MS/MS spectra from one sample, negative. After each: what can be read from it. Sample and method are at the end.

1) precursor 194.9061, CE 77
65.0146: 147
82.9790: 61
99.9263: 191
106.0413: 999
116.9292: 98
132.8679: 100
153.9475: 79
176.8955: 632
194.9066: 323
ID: Likely inorganic or metal-containing ion. Confidence 0.80. The spectrum may be mixed. Retention 4.0 min.

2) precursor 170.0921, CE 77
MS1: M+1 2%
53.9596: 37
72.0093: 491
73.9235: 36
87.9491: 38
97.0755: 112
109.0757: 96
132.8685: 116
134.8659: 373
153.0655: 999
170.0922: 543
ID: Mass differences fit NH3 to 153.0655. Retention 4.1 min.

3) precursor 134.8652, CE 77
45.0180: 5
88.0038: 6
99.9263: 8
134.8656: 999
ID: Likely inorganic or metal-containing ion. This scan alone may not settle the call. Confidence 0.78. Retention 4.1 min.

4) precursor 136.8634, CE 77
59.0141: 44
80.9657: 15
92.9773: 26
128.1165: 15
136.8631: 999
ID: Likely inorganic or metal-containing ion. This scan alone may not settle the call. Confidence 0.78. Retention 4.1 min.

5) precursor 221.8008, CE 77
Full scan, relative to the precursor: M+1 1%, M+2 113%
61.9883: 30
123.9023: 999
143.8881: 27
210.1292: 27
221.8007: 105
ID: Likely inorganic or metal-containing ion. Confidence 0.65. Retention 4.1 min.

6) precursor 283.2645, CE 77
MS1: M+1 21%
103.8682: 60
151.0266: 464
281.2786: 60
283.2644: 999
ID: Composition C18H35O2-; not identified further. Retention 4.1 min.

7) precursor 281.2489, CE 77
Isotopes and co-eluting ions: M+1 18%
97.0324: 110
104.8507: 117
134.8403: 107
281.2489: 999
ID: Composition C18H33O2-; not identified further. Retention 4.1 min.

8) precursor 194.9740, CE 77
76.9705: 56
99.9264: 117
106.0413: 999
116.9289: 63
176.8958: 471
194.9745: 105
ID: Likely inorganic or metal-containing ion. This scan alone may not settle the call. Confidence 0.78. The spectrum may be mixed. Retention 4.1 min.

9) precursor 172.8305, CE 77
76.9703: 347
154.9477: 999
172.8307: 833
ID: Likely inorganic or metal-containing ion. This scan alone may not settle the call. Confidence 0.78. The spectrum may be mixed. Retention 4.1 min.

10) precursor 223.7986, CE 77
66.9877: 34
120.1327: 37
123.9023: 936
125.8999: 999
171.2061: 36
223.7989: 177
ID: Likely inorganic or metal-containing ion. Confidence 0.65. Retention 4.1 min.

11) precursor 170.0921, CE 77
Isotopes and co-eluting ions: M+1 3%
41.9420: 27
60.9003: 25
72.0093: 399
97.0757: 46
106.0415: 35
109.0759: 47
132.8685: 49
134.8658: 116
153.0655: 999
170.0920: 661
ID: Mass differences fit NH3 to 153.0655. Retention 4.1 min.

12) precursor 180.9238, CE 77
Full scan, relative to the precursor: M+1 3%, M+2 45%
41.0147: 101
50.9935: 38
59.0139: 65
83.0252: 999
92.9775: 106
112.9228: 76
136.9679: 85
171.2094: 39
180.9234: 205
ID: No annotation. Retention 4.1 min.

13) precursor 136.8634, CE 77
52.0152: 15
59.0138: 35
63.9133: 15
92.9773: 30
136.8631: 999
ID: Likely inorganic or metal-containing ion. This scan alone may not settle the call. Confidence 0.78. The spectrum may be mixed. Retention 4.1 min.

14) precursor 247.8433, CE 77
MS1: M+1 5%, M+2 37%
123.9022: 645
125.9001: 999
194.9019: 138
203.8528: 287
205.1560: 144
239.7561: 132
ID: Likely inorganic or metal-containing ion. Confidence 0.80. Retention 4.1 min.

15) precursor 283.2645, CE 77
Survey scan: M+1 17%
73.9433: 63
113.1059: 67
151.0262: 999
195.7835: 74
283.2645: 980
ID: Composition C18H35O2-; not identified further. Much of the strong signal is not assigned to this ion. Retention 4.1 min.

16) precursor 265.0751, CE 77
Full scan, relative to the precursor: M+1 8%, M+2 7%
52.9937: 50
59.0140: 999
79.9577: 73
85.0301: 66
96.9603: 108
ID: Composition C10H17O6S-; not identified further. This scan alone may not settle the call. Confidence 0.93. Retention 4.1 min.
Peak assignments: 59.0140 C2H3O2-; 85.0301 C4H5O2-; 96.9603 HO4S-

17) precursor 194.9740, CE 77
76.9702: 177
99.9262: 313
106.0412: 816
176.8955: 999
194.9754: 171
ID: Likely inorganic or metal-containing ion. Confidence 0.80. The spectrum may be mixed. Retention 4.1 min.

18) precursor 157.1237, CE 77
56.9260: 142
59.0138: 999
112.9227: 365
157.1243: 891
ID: C9H17O2-; most likely C9H18O2 as [M-H]-. No structure assigned. Confidence 0.85. The spectrum may be mixed. Retention 4.1 min.
Chance of each structure for C9H18O2 [M-H]-: Heptyl acetate, CCCCCCCOC(C)=O, p=0.28; other, p=0.72
Peak assignments: 59.0138 C2H3O2- (loss of C7H14); 157.1243 C9H17O2- precursor

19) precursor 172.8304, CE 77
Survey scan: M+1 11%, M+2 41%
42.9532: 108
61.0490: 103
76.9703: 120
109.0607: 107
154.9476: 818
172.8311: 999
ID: Likely inorganic or metal-containing ion. Confidence 0.65. Retention 4.2 min.

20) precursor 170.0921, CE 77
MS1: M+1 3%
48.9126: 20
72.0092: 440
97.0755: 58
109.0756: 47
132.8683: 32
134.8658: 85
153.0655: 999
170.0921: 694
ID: Mass differences fit NH3 to 153.0655. Retention 4.2 min.

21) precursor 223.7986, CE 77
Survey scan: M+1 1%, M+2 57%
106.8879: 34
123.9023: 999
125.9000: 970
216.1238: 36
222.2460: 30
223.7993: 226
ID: Likely inorganic or metal-containing ion. Confidence 0.65. Retention 4.2 min.

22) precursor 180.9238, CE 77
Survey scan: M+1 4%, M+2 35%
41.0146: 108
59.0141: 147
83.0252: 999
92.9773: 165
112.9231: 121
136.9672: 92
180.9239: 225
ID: No confident match or formula. Retention 4.2 min.

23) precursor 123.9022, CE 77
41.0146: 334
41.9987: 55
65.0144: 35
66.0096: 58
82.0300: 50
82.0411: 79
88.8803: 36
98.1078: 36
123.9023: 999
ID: No annotation. Retention 4.2 min.

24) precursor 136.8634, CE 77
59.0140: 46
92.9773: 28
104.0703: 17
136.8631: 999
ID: Likely inorganic or metal-containing ion. This scan alone may not settle the call. Confidence 0.78. The spectrum may be mixed. Retention 4.2 min.

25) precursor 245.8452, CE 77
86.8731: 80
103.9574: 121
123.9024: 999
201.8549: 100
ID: Likely inorganic or metal-containing ion. Confidence 0.80. Retention 4.2 min.

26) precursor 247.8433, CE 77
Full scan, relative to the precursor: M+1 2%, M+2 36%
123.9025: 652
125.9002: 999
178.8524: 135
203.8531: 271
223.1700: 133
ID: Likely inorganic or metal-containing ion. Confidence 0.80. Retention 4.2 min.

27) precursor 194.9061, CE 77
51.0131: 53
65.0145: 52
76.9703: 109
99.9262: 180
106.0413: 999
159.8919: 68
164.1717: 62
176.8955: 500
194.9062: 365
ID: Likely inorganic or metal-containing ion. Confidence 0.80. The spectrum may be mixed. Retention 4.2 min.

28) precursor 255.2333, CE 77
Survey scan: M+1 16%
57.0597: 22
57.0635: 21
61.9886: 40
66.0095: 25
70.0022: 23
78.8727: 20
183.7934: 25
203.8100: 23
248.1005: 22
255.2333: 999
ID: Tentative composition C16H31O2-. Retention 4.2 min.

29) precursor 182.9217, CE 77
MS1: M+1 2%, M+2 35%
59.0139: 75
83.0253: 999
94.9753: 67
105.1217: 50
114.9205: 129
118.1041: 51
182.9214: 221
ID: No confident match or formula. Retention 4.2 min.

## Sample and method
Acquired on: Thermo Orbitrap Exploris 240
Run type: pooled QC
This injection: material: Bacterial cells
Data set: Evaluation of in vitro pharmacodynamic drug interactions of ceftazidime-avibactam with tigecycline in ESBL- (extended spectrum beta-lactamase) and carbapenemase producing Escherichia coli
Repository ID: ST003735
